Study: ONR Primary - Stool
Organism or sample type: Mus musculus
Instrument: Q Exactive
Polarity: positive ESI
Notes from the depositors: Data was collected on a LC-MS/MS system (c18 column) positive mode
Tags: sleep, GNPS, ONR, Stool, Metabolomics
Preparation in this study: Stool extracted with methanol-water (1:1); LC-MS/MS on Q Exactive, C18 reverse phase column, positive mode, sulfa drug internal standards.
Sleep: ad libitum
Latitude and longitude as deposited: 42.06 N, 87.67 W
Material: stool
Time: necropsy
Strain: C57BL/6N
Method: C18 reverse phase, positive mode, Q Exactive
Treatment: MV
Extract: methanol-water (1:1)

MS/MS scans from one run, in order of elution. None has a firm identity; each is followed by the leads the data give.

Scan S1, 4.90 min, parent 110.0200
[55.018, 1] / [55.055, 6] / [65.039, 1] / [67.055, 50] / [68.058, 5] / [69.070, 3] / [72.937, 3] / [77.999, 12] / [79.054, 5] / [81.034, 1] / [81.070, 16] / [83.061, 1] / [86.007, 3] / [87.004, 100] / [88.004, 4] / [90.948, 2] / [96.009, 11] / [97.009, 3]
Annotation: Unassigned.

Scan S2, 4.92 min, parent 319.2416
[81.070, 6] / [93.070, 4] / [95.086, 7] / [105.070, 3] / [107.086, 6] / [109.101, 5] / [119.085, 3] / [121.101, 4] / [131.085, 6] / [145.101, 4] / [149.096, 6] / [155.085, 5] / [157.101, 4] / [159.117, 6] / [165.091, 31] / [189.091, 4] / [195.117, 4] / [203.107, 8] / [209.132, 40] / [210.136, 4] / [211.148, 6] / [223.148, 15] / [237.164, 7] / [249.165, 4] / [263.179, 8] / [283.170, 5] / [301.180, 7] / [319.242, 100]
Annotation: Best ion formula, uncertain: C24H31+. This spectrum alone may not be enough to confirm it. Estimated probability 0.52.
Peak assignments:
  319.242 = C24H31+ (precursor)
  263.179 = C20H23+ (loss of C4H8)
  249.165 = C19H21+ (loss of C5H10)
  237.164 = C18H21+ (loss of C6H10)
  223.148 = C17H19+ (loss of C7H12)
  211.148 = C16H19+
  209.132 = C16H17+
  195.117 = C15H15+
  159.117 = C12H15+
  157.101 = C12H13+
  155.085 = C12H11+
  145.101 = C11H13+
  131.085 = C10H11+
  121.101 = C9H13+
  119.085 = C9H11+
  109.101 = C8H13+
  107.086 = C8H11+
  105.070 = C8H9+
  95.086 = C7H11+
  93.070 = C7H9+
  81.070 = C6H9+

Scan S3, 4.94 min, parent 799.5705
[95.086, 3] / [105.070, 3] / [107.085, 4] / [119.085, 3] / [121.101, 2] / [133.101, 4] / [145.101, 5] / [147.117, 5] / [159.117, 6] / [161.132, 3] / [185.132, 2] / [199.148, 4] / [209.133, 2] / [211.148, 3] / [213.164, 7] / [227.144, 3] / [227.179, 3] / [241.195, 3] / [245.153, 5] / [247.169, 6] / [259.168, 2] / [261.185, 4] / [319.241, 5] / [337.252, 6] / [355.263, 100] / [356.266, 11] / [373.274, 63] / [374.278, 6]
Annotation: Best ion formula, uncertain: C48H79O9+. Another ion of the same compound would help confirm this. Estimated probability 0.80.
Peak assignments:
  373.274 = C24H37O3+
  355.263 = C24H35O2+
  337.252 = C24H33O+
  319.241 = C24H31+
  247.169 = C16H23O2+
  245.153 = C16H21O2+
  213.164 = C16H21+
  199.148 = C15H19+
  159.117 = C12H15+
  147.117 = C11H15+
  145.101 = C11H13+

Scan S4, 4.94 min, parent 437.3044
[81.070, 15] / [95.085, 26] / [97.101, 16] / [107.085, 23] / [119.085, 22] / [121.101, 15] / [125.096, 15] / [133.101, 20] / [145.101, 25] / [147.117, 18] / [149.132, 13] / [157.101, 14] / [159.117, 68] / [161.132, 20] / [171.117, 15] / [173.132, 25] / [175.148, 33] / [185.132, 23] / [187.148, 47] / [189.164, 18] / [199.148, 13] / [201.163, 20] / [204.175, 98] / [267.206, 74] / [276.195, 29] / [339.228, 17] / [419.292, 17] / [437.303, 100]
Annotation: Best ion formula, uncertain: C29H41O3+. Another ion of the same compound would help confirm this. Estimated probability 0.77.
Peak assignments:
  437.303 = C29H41O3+ (precursor)
  201.163 = C15H21+
  199.148 = C15H19+
  189.164 = C14H21+
  187.148 = C14H19+
  185.132 = C14H17+
  175.148 = C13H19+
  173.132 = C13H17+
  171.117 = C13H15+
  161.132 = C12H17+
  159.117 = C12H15+
  157.101 = C12H13+
  149.132 = C11H17+
  147.117 = C11H15+
  145.101 = C11H13+
  133.101 = C10H13+
  125.096 = C8H13O+
  121.101 = C9H13+
  119.085 = C9H11+
  107.085 = C8H11+
  97.101 = C7H13+
  95.085 = C7H11+
  81.070 = C6H9+

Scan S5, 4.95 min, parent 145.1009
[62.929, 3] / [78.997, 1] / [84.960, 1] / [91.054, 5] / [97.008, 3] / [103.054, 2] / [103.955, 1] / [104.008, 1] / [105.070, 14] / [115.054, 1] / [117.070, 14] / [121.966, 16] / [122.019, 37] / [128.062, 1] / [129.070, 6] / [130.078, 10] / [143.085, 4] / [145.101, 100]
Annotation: Composition C11H13+; not identified further.

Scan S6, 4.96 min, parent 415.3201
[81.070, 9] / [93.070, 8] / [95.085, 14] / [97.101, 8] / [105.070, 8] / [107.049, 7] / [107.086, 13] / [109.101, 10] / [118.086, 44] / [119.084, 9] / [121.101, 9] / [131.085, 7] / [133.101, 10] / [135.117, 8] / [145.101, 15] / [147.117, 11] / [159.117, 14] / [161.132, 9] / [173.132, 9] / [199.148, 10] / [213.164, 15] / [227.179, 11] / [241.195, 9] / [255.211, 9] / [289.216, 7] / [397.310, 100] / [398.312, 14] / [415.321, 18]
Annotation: Likely trihydroxycholestanoic acid, CC(CCCC(C)C1CCC2C3C(O)CC4CC(O)CCC4(C)C3CC(O)C12C)C(=O)O or a close isomer (C27H46O5, [M+H-2H2O]+). Estimated probability 0.82.
Peak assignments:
  415.321 = C27H43O3+ (precursor)
  397.310 = C27H41O2+ (loss of H2O)
  289.216 = C19H29O2+
  255.211 = C19H27+
  241.195 = C18H25+
  227.179 = C17H23+
  213.164 = C16H21+
  199.148 = C15H19+
  173.132 = C13H17+
  161.132 = C12H17+
  159.117 = C12H15+
  147.117 = C11H15+
  145.101 = C11H13+
  135.117 = C10H15+
  133.101 = C10H13+
  131.085 = C10H11+
  121.101 = C9H13+
  109.101 = C8H13+
  107.086 = C8H11+
  107.049 = C7H7O+
  105.070 = C8H9+
  97.101 = C7H13+
  95.085 = C7H11+
  93.070 = C7H9+
  81.070 = C6H9+
Structure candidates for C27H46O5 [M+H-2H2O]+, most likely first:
  trihydroxycholestanoic acid, CC(CCCC(C)C1CCC2C3C(O)CC4CC(O)CCC4(C)C3CC(O)C12C)C(=O)O (21%)
  CC(CCCC(C)C1CC(O)C2C3C(O)CC4CC(O)CCC4(C)C3CCC12C)C(=O)O (6%)
  CCC1C(O)C2C(CC(O)C3(C)C(C(C)CC(C)C(=O)O)CCC23)C2(C)CCC(O)CC12 (4%)
  none of these (69%)

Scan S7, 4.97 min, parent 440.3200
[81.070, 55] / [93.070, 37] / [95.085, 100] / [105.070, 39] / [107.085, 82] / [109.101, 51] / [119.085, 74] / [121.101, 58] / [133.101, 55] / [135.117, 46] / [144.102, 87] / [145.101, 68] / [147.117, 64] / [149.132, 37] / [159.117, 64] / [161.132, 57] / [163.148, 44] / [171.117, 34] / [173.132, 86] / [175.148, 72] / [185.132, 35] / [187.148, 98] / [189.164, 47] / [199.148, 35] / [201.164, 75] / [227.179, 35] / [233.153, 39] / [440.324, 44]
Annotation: Formula candidates: C25H46NO3S+ (100% of fragment height); C21H46NO8+ (100% of fragment height). The first would be C25H45NO3S as [M+H]+. Under C25H46NO3S+: assigned ions: 233.153 C15H21O2+, 227.179 C17H23+, 201.164 C15H21+, 199.148 C15H19+, 189.164 C14H21+, 187.148 C14H19+, 185.132 C14H17+, 175.148 C13H19+, 173.132 C13H17+, 171.117 C13H15+, 163.148 C12H19+, 161.132 C12H17+, 159.117 C12H15+, 149.132 C11H17+, 147.117 C11H15+, 145.101 C11H13+, 144.102 C7H14NO2+, 135.117 C10H15+, 133.101 C10H13+, 121.101 C9H13+, 119.085 C9H11+, 109.101 C8H13+, 107.085 C8H11+, 105.070 C8H9+, 95.085 C7H11+, 93.070 C7H9+, 81.070 C6H9+.

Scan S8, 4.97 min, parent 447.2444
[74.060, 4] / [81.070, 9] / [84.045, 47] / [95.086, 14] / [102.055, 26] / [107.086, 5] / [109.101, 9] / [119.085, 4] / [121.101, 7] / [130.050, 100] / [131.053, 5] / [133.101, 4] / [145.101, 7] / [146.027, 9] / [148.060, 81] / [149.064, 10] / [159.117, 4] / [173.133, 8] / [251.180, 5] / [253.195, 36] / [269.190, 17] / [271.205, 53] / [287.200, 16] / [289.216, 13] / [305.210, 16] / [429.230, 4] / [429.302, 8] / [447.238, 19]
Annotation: Fragments with one fitting formula: 173.133 C13H17+, 145.101 C11H13+, 130.050 C5H8NO3+, 121.101 C9H13+, 109.101 C8H13+, 102.055 C4H8NO2+, 95.086 C7H11+, 84.045 C4H6NO+, 81.070 C6H9+. Often a marker: 84.045 (glutamate or glutamine fragment); isomers are possible.

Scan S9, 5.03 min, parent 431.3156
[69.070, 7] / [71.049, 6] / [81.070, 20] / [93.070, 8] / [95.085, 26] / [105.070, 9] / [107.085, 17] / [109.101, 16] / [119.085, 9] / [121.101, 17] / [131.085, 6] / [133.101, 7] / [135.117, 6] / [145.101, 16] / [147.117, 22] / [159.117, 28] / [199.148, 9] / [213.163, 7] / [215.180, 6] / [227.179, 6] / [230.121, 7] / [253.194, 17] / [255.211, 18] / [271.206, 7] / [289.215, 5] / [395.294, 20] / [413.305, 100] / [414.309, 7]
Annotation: Likely CC(CCCC(CO)C(=O)O)C1CCC2C3C(O)CC4CC(O)CCC4(C)C3CC(O)C12C or a close isomer (C27H46O6, [M+H-2H2O]+). Estimated probability 0.87.
Peak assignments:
  413.305 = C27H41O3+ (loss of H2O)
  395.294 = C27H39O2+ (loss of 2 H2O)
  289.215 = C19H29O2+
  271.206 = C19H27O+
  255.211 = C19H27+
  253.194 = C19H25+
  227.179 = C17H23+
  215.180 = C16H23+
  213.163 = C16H21+
  199.148 = C15H19+
  159.117 = C12H15+
  147.117 = C11H15+
  145.101 = C11H13+
  135.117 = C10H15+
  133.101 = C10H13+
  131.085 = C10H11+
  121.101 = C9H13+
  119.085 = C9H11+
  109.101 = C8H13+
  107.085 = C8H11+
  105.070 = C8H9+
  95.085 = C7H11+
  93.070 = C7H9+
  81.070 = C6H9+
  71.049 = C4H7O+
  69.070 = C5H9+
Structure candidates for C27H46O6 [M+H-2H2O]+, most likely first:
  CC(CCCC(CO)C(=O)O)C1CCC2C3C(O)CC4CC(O)CCC4(C)C3CC(O)C12C (31%)
  CC(CCC(O)C(C)C(=O)O)C1CCC2C3C(O)CC4CC(O)CCC4(C)C3CC(O)C12C (7%)
  CC(CC(O)CC(C)C1CCC2C3C(O)CC4CC(O)CCC4(C)C3CC(O)C12C)C(=O)O (4%)
  none of these (58%)

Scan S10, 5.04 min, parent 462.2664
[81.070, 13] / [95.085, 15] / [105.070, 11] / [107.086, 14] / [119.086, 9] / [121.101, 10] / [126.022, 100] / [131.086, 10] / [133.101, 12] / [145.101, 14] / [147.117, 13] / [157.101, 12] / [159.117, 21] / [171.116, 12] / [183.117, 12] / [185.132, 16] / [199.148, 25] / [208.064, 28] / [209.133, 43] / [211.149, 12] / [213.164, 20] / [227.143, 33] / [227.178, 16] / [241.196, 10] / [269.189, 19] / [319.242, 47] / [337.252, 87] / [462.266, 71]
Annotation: Best ion formula, uncertain: C26H40NO4S+. Estimated probability 0.64.
Peak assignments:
  462.266 = C26H40NO4S+ (precursor)
  337.252 = C24H33O+
  319.242 = C24H31+
  269.189 = C19H25O+
  241.196 = C18H25+
  227.143 = C16H19O+
  213.164 = C16H21+
  211.149 = C16H19+
  209.133 = C16H17+
  208.064 = C7H14NO4S+
  199.148 = C15H19+
  185.132 = C14H17+
  183.117 = C14H15+
  171.116 = C13H15+
  159.117 = C12H15+
  157.101 = C12H13+
  147.117 = C11H15+
  145.101 = C11H13+
  133.101 = C10H13+
  131.086 = C10H11+
  126.022 = C2H8NO3S+
  121.101 = C9H13+
  119.086 = C9H11+
  107.086 = C8H11+
  105.070 = C8H9+
  95.085 = C7H11+
  81.070 = C6H9+

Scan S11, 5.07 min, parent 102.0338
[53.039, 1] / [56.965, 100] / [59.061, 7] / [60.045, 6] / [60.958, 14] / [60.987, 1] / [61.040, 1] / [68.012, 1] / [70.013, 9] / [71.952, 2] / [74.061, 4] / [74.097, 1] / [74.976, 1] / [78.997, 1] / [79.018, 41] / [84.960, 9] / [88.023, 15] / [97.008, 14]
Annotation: Not annotated.

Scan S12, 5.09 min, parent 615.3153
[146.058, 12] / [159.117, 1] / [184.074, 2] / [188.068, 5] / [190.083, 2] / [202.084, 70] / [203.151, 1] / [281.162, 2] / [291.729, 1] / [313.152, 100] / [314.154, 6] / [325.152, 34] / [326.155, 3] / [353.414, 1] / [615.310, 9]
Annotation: [M+Na]+ of C33H44N4O6, probably Urobilinogen, CCC1=C(C)C(Cc2[nH]c(Cc3[nH]c(CC4NC(=O)C(C)=C4CC)c(C)c3CCC(=O)O)c(CCC(=O)O)c2C)NC1=O. Estimated probability 0.74.
Peak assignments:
  615.310 = C33H44N4NaO6+ (precursor)
  202.084 = C10H13NNaO2+
  188.068 = C9H11NNaO2+
  146.058 = C7H9NNaO+
Structure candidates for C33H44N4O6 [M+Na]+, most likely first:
  Urobilinogen, CCC1=C(C)C(Cc2[nH]c(Cc3[nH]c(CC4NC(=O)C(C)=C4CC)c(C)c3CCC(=O)O)c(CCC(=O)O)c2C)NC1=O (74%)
  CCC1=C(C)C(Cc2[nH]c(Cc3[nH]c(CC4NC(=O)C(CC)=C4C)c(C)c3CCC(=O)O)c(CCC(=O)O)c2C)NC1=O (8%)
  none of these (18%)

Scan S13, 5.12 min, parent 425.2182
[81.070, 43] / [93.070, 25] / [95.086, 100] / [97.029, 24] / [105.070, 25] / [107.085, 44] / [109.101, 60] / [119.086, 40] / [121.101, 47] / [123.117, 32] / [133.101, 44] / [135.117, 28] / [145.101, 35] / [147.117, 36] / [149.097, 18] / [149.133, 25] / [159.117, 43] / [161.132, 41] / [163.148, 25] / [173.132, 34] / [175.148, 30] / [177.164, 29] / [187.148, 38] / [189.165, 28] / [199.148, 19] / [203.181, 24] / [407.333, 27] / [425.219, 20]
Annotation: Best ion formula, uncertain: C22H33O8+. This scan alone may not settle the call. Estimated probability 0.62.
Peak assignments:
  425.219 = C22H33O8+ (precursor)
  199.148 = C15H19+
  189.165 = C14H21+
  187.148 = C14H19+
  177.164 = C13H21+
  175.148 = C13H19+
  173.132 = C13H17+
  163.148 = C12H19+
  161.132 = C12H17+
  159.117 = C12H15+
  149.133 = C11H17+
  149.097 = C10H13O+
  147.117 = C11H15+
  145.101 = C11H13+
  135.117 = C10H15+
  133.101 = C10H13+
  123.117 = C9H15+
  121.101 = C9H13+
  119.086 = C9H11+
  109.101 = C8H13+
  107.085 = C8H11+
  105.070 = C8H9+
  97.029 = C5H5O2+
  95.086 = C7H11+
  93.070 = C7H9+
  81.070 = C6H9+

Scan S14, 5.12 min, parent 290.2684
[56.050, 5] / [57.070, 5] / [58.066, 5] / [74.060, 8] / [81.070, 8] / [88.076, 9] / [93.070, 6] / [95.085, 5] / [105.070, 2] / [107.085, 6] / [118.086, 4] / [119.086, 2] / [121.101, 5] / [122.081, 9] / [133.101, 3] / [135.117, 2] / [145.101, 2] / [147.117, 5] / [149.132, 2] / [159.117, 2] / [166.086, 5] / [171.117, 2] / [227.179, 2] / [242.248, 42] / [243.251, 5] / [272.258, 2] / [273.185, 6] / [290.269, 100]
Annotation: C16H36NO3+; most likely C16H35NO3 as [M+H]+. No structure assigned. Estimated probability 0.82.
Peak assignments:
  290.269 = C16H36NO3+ (precursor)
  272.258 = C16H34NO2+ (loss of H2O)
  242.248 = C15H32NO+ (loss of CH4O2)
  149.132 = C11H17+
  147.117 = C11H15+
  135.117 = C10H15+
  133.101 = C10H13+
  122.081 = C4H12NO3+
  121.101 = C9H13+
  119.086 = C9H11+
  118.086 = C5H12NO2+
  107.085 = C8H11+
  105.070 = C8H9+
  95.085 = C7H11+
  93.070 = C7H9+
  88.076 = C4H10NO+
  81.070 = C6H9+
  74.060 = C3H8NO+
  58.066 = C3H8N+
  57.070 = C4H9+
  56.050 = C3H6N+
Structure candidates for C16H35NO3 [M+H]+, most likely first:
  N,N-bis(2-hydroxyethyl)dodecan-1-amine oxide, CCCCCCCCCCCC[N+]([O-])(CCO)CCO (49%)
  none of these (51%)

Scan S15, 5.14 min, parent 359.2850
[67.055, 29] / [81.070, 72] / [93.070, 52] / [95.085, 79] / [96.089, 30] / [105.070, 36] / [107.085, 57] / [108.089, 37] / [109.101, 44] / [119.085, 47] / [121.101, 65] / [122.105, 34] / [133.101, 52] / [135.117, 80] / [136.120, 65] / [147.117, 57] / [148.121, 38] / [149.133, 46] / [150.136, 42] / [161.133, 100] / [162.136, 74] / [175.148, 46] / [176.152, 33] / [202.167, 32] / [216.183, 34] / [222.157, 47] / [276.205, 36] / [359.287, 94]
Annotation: Fragments with one fitting formula: 149.133 C11H17+, 147.117 C11H15+, 135.117 C10H15+, 133.101 C10H13+, 121.101 C9H13+, 119.085 C9H11+, 109.101 C8H13+, 107.085 C8H11+, 105.070 C8H9+, 95.085 C7H11+, 93.070 C7H9+, 81.070 C6H9+, 67.055 C5H7+.

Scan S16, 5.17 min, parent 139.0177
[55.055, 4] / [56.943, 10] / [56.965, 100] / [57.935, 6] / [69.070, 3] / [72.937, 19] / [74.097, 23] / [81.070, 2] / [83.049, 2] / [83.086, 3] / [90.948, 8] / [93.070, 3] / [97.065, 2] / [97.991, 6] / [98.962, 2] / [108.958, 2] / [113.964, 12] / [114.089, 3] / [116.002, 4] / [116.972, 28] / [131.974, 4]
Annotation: Likely inorganic or metal-containing ion. Estimated probability 0.80.

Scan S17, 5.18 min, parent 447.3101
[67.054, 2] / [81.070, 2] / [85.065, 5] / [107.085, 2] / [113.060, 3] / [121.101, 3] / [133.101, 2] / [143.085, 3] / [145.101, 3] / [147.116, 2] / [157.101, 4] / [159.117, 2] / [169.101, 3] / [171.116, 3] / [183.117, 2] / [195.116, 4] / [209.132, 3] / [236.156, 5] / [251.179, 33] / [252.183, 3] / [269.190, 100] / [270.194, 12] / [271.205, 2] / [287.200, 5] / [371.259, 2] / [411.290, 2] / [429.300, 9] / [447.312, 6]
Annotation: C27H43O5+; most likely C27H42O5 as [M+H]+. No structure assigned. Estimated probability 0.85.
Peak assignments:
  447.312 = C27H43O5+ (precursor)
  429.300 = C27H41O4+ (loss of H2O)
  287.200 = C19H27O2+
  269.190 = C19H25O+
  157.101 = C12H13+
  85.065 = C5H9O+

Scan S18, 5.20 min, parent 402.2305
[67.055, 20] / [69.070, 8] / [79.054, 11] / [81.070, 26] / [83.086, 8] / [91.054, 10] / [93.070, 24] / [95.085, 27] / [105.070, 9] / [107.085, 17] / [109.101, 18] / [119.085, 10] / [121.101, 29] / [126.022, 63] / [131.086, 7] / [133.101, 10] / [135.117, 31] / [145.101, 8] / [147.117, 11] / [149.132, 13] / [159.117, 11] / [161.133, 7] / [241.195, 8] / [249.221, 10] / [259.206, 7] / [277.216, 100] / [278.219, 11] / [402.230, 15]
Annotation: A weak lead: FA 18:3;O amide of taurine, C20H35NO5S, [M+H]+. Estimated probability 0.62.
Peak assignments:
  402.230 = C20H36NO5S+ (precursor)
  277.216 = C18H29O2+
  259.206 = C18H27O+
  249.221 = C17H29O+
  241.195 = C18H25+
  161.133 = C12H17+
  159.117 = C12H15+
  149.132 = C11H17+
  147.117 = C11H15+
  145.101 = C11H13+
  135.117 = C10H15+
  133.101 = C10H13+
  131.086 = C10H11+
  126.022 = C2H8NO3S+
  121.101 = C9H13+
  119.085 = C9H11+
  109.101 = C8H13+
  107.085 = C8H11+
  105.070 = C8H9+
  95.085 = C7H11+
  93.070 = C7H9+
  91.054 = C7H7+
  83.086 = C6H11+
  81.070 = C6H9+
  79.054 = C6H7+
  69.070 = C5H9+
  67.055 = C5H7+

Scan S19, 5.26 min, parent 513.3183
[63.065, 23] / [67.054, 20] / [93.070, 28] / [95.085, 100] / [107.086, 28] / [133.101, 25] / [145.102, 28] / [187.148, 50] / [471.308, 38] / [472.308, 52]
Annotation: C29H46NaO6+; most likely C29H46O6 as [M+Na]+. No structure assigned. This scan alone may not settle the call. Estimated probability 0.92.
Peak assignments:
  471.308 = C27H44NaO5+ (loss of C2H2O)
  187.148 = C14H19+
  145.102 = C11H13+
  133.101 = C10H13+
  107.086 = C8H11+
  95.085 = C7H11+
  93.070 = C7H9+
  67.054 = C5H7+
Structure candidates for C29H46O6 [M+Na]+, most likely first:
  C=C(C)C(CC(O)C(C)(O)C1CCC2C3=CC(=O)C4CC(O)C(O)CC4(C)C3CCC21C)C(C)O (13%)
  none of these (87%)
